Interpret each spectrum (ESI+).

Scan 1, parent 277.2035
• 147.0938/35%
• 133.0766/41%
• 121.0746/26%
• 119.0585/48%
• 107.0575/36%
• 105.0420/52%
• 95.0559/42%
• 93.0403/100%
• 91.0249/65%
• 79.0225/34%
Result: No confident formula. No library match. Elutes at 262 s.

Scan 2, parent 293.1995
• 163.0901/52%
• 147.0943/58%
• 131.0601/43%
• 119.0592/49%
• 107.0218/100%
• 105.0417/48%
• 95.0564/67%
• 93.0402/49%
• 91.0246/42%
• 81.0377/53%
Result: Fragments with one fitting formula: 131.0601 C8H7N2+. No confident formula. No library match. Elutes at 264 s.

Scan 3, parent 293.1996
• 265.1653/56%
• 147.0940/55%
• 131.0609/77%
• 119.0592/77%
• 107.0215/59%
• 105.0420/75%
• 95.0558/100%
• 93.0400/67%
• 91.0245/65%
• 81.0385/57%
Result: Fragments with one fitting formula: 131.0609 C8H7N2+. No confident formula. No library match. Elutes at 265 s.

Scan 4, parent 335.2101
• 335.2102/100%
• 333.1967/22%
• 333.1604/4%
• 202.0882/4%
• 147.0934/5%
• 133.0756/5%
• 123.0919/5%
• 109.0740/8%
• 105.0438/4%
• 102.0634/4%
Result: Fragments with one fitting formula: 133.0756 C8H9N2+, 123.0919 C7H11N2+. No confident formula. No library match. Elutes at 273 s.

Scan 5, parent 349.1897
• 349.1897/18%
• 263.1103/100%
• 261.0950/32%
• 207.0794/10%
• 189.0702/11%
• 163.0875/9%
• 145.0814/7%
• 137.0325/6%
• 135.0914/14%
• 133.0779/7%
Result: Fragments with one fitting formula: 135.0914 C8H11N2+. No confident formula. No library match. Elutes at 274 s.

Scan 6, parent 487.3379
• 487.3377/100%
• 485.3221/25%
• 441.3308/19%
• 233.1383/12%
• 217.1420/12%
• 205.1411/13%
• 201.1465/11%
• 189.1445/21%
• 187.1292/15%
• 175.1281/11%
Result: Precursor loses CH2O2 to 441.3308. No confident formula. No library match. Elutes at 275 s.

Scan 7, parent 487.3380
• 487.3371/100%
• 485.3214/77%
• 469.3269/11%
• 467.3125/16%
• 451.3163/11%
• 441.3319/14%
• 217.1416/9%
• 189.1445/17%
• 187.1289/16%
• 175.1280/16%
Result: Precursor loses H2O to 469.3269, 2 H2O to 451.3163, CH2O2 to 441.3319. Formula candidates: C25H47N2O7+ 0.40. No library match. Elutes at 277 s.

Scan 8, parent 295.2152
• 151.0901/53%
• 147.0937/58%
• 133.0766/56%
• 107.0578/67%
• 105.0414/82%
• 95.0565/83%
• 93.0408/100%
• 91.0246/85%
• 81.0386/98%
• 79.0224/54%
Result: No confident formula. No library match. Elutes at 278 s.

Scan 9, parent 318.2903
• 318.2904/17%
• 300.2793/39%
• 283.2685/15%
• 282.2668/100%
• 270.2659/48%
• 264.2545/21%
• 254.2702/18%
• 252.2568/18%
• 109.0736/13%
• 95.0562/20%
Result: Precursor loses H2O to 300.2793. No confident formula. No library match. Elutes at 281 s.

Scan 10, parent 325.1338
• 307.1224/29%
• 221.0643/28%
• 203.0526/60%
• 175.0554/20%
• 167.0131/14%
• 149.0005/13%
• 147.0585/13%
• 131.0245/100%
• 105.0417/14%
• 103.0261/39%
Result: Precursor loses H2O to 307.1224. Formula candidates: C14H21N4O3S+ 0.22. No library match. Elutes at 283 s.

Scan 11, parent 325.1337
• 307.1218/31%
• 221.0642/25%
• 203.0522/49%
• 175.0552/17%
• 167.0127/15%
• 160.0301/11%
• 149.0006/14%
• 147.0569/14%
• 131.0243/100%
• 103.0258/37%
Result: Precursor loses H2O to 307.1218. No confident formula. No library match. Elutes at 285 s.

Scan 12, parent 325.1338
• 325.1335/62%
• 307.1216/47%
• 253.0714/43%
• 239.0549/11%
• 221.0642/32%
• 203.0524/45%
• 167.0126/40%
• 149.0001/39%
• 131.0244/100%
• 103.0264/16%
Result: Precursor loses H2O to 307.1216. Formula candidates: C14H21N4O3S+ 0.10. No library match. Elutes at 290 s.

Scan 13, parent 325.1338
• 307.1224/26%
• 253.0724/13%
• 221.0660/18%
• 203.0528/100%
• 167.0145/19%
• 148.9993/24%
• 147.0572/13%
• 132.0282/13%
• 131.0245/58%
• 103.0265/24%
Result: Precursor loses H2O to 307.1224. No confident formula. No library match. Elutes at 293 s.

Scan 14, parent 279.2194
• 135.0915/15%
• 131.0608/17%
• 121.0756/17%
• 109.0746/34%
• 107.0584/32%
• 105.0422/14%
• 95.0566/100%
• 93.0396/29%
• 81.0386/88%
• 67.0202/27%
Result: Fragments with one fitting formula: 135.0915 C8H11N2+, 121.0756 C7H9N2+. No confident formula. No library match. Elutes at 301 s.

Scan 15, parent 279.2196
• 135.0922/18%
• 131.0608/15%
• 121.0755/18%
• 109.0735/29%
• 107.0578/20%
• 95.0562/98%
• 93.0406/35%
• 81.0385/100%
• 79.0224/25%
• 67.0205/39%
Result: Fragments with one fitting formula: 135.0922 C8H11N2+. No confident formula. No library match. Elutes at 302 s.

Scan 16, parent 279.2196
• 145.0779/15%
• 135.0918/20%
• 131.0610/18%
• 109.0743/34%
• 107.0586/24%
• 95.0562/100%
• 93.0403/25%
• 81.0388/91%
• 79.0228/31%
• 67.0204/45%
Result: Fragments with one fitting formula: 135.0918 C8H11N2+. No confident formula. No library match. Elutes at 304 s.

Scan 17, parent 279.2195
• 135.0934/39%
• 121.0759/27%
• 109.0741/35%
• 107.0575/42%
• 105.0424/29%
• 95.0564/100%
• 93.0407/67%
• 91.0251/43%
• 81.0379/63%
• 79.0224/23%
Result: Fragments with one fitting formula: 121.0759 C7H9N2+. No confident formula. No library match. Elutes at 308 s.

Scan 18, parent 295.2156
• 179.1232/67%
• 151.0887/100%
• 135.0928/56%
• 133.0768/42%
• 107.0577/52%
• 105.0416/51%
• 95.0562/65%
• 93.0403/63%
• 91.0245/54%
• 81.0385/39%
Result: No confident formula. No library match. Elutes at 309 s.

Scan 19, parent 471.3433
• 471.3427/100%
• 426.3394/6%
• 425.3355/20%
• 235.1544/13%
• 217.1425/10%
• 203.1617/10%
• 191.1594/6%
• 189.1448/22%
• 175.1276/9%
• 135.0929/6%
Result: No confident formula. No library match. Elutes at 310 s.

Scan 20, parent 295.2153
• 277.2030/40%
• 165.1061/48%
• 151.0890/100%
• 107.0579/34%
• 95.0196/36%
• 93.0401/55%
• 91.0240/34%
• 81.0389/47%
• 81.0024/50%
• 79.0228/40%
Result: Precursor loses H2O to 277.2030. No confident formula. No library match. Elutes at 312 s.

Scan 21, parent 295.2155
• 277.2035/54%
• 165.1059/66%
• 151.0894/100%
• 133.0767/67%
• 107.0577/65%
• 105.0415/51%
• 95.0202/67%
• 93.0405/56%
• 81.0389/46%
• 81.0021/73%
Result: Precursor loses H2O to 277.2035. No confident formula. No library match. Elutes at 314 s.

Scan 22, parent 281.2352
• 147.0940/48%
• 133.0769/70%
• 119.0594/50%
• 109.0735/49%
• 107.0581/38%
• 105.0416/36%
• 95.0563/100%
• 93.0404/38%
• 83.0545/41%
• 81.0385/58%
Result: No confident formula. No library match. Elutes at 316 s.

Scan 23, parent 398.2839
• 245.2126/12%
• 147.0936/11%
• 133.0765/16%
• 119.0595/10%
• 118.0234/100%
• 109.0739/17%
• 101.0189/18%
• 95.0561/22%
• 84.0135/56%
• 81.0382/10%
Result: Fragments with one fitting formula: 133.0765 C8H9N2+. No confident formula. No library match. Elutes at 320 s.

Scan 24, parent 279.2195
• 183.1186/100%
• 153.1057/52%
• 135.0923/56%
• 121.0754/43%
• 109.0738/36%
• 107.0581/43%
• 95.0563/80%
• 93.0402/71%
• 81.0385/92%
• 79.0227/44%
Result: No confident formula. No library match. Elutes at 322 s.

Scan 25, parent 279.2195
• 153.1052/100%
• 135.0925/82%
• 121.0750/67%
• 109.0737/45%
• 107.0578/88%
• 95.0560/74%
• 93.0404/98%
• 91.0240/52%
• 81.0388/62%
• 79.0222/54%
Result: No confident formula. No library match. Elutes at 324 s.

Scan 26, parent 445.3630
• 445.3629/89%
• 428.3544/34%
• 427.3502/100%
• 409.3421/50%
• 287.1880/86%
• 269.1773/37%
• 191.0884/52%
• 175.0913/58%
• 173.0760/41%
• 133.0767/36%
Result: Precursor loses 2 H2O to 409.3421. No confident formula. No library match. Elutes at 331 s.

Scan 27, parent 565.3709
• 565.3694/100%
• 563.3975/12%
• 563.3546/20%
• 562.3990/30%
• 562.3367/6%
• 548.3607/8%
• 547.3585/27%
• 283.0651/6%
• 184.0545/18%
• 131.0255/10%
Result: Precursor loses H2O to 547.3585. No confident formula. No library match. Elutes at 332 s.

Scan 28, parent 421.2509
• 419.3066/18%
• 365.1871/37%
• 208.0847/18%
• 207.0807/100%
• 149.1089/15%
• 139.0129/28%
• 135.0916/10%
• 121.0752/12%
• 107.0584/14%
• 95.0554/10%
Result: Precursor loses C4H8 to 365.1871. Fragments with one fitting formula: 135.0916 C8H11N2+. No confident formula. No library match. Elutes at 340 s.

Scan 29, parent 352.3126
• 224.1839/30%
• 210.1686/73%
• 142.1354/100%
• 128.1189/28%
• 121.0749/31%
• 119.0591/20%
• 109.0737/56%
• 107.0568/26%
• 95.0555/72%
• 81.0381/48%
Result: No confident formula. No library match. Elutes at 342 s.

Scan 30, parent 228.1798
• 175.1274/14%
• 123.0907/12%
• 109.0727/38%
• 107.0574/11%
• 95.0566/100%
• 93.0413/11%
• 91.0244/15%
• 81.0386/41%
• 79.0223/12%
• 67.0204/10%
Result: No confident formula. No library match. Elutes at 343 s.

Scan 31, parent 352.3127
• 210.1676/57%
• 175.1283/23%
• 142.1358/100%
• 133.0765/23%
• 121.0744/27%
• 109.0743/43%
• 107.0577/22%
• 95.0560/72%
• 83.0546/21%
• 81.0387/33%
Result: Fragments with one fitting formula: 133.0765 C8H9N2+. No confident formula. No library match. Elutes at 345 s.

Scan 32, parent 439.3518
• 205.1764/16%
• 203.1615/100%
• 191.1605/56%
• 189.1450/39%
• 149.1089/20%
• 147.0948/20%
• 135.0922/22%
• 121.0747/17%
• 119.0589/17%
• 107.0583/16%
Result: No confident formula. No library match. Elutes at 353 s.

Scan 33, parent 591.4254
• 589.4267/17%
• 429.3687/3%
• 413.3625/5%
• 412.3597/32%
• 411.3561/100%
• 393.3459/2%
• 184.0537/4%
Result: Ion formula probably C35H59O7+. This scan alone may not settle the call. Much of the strong signal is not assigned to this ion. Elutes at 360 s.

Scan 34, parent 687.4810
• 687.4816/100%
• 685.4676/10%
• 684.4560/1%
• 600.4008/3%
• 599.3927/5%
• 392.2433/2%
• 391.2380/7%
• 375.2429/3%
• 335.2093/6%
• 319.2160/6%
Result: No confident formula. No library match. Elutes at 385 s.

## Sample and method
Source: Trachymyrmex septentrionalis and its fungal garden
Acquired on: impact HD
Material: fungus garden
Chamber: top
Latitude and longitude as deposited: 39.71 N, 74.56 W
Extract: dichloromethane:methanol 2:1
Study: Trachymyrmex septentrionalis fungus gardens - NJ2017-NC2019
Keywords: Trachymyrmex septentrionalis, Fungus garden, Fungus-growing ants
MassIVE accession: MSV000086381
